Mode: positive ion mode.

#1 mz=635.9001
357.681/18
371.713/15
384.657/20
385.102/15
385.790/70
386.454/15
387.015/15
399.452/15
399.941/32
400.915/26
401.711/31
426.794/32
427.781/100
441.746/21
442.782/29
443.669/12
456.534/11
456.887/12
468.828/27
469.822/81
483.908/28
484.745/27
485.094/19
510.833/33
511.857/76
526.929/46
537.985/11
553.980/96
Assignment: Reads as inorganic or metal-containing ion. tR 40.5 min.

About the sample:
Organism or sample type: Homo sapiens
Instrument: Orbitrap Eclipse
Run details: method: MS/MS in quadrupole linear ion trap; material: plasma (NIST SRM 1950 reference material)
Project: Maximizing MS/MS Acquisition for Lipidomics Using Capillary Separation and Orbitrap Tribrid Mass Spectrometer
Keywords: lipidomics, nanoLC, tribrid instrument
